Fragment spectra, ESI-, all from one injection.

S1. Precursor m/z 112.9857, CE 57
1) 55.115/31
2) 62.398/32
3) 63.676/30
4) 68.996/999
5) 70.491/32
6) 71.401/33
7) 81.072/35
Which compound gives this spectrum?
[M-H]- of C2HF3O2; best candidate, uncertain: Trifluoroacetic acid, O=C(O)C(F)(F)F. Class: Carboxylic acids and derivatives. This scan alone may not settle the call. Estimated probability 0.64. It comes off at 9.5 min.
Peak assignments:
m/z 68.996 CF3- loss of CO2
Structure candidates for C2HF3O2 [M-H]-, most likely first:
Trifluoroacetic acid, O=C(O)C(F)(F)F (0.64)
2,2-difluoro-2-hydroxyacetyl fluoride, O=C(F)C(O)(F)F (0.04)
something else (0.32)

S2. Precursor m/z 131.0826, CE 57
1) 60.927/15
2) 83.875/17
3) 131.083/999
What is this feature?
Ion formula C5H11N2O2-; adduct and structure open. This scan alone may not settle the call. It comes off at 9.5 min.

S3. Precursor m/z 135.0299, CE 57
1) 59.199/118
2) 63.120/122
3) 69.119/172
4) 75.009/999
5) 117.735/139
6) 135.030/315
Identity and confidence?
Ion formula C4H7O5-; adduct and structure open. This scan alone may not settle the call. Estimated probability 0.98. It comes off at 9.5 min.
Peak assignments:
m/z 75.009 C2H3O3- loss of C2H4O2
m/z 135.030 precursor

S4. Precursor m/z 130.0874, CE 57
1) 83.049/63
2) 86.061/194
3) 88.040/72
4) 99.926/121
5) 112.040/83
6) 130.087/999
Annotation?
Likely formula C6H13NO2 ([M-H]-, ion C6H12NO2-). It comes off at 9.5 min.

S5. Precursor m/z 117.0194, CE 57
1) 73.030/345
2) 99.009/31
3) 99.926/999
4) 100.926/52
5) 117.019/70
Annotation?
[M-H]- of C4H6O4, probably Succinic acid, O=C(O)CCC(=O)O. The spectrum may be mixed. It comes off at 9.5 min.

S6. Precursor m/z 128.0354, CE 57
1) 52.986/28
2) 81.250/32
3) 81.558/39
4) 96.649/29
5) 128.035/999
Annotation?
Ion formula C5H6NO3-; adduct and structure open. This scan alone may not settle the call. It comes off at 9.6 min.

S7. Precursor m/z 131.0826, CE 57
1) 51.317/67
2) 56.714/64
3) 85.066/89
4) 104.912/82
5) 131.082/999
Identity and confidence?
Ion formula C5H11N2O2-; adduct and structure open. This scan alone may not settle the call. It comes off at 9.6 min.

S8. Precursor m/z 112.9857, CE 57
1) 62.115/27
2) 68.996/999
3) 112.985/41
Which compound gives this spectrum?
[M-H]- of C2HF3O2; best candidate, uncertain: Trifluoroacetic acid, O=C(O)C(F)(F)F. This scan alone may not settle the call. Estimated probability 0.62. It comes off at 9.6 min.
Peak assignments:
m/z 68.996 CF3- loss of CO2
m/z 112.985 precursor
Structure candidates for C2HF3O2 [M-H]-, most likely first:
Trifluoroacetic acid, O=C(O)C(F)(F)F (0.62)
2,2-difluoro-2-hydroxyacetyl fluoride, O=C(F)C(O)(F)F (0.05)
3,3,4-trifluorodioxetane, FC1OOC1(F)F (0.03)
something else (0.30)

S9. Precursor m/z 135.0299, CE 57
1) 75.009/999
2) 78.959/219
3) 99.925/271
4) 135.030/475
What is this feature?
Ion formula C4H7O5-; adduct and structure open. This scan alone may not settle the call. Estimated probability 0.98. It comes off at 9.6 min.
Peak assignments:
m/z 75.009 C2H3O3- loss of C2H4O2
m/z 135.030 precursor

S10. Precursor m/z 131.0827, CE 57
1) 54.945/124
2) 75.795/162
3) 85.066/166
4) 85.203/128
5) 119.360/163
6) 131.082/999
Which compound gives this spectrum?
Ion formula C5H11N2O2-; adduct and structure open. This scan alone may not settle the call. It comes off at 9.6 min.

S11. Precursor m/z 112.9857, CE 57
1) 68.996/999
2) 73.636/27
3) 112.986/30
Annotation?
[M-H]- of C2HF3O2, probably Trifluoroacetic acid, O=C(O)C(F)(F)F. Class: Carboxylic acids and derivatives. This scan alone may not settle the call. Estimated probability 0.71. It comes off at 9.7 min.
Peak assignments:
m/z 68.996 CF3- loss of CO2
m/z 112.986 precursor
Structure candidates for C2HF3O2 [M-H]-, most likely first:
Trifluoroacetic acid, O=C(O)C(F)(F)F (0.71)
something else (0.29)

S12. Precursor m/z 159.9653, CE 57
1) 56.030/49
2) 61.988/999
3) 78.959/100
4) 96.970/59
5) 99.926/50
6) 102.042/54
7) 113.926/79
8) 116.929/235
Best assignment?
Reads as salt cluster ion (H3NO7P-). Estimated probability 0.97. It comes off at 9.7 min.

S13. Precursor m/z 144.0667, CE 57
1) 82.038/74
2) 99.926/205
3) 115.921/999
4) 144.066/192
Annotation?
Tentative composition C6H10NO3-. Some main peaks are unassigned, so the spectrum may be mixed. It comes off at 9.7 min.

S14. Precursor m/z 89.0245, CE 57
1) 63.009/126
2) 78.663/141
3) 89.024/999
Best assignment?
Tentative composition C3H5O3-. This scan alone may not settle the call. It comes off at 9.7 min.

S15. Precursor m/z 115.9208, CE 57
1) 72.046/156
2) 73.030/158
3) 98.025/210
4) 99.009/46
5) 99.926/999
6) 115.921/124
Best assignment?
No confident formula. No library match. It comes off at 9.7 min.

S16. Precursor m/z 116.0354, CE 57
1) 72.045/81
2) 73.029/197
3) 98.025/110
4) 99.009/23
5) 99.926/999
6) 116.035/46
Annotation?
Ion formula C4H6NO3-; adduct and structure open. Some main peaks are unassigned, so the spectrum may be mixed. The spectrum may be mixed. It comes off at 9.7 min.

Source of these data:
Organism listed for the study: Eggerthella lenta
Acquired on: Thermo Q Exactive HF hybrid Orbitrap
This injection: strain: c; time: 44; sample: R_c_TP3i_3; chromatography: HILIC; ACQUITY UPLC BEH Amide (150 x 2.1mm,1.7um); arg group: R
Title: Time course 3: Growth of Eggerthella lenta in defined media with some samples receiving 13C6 stable isotope labeled arginine (intracellular samples)
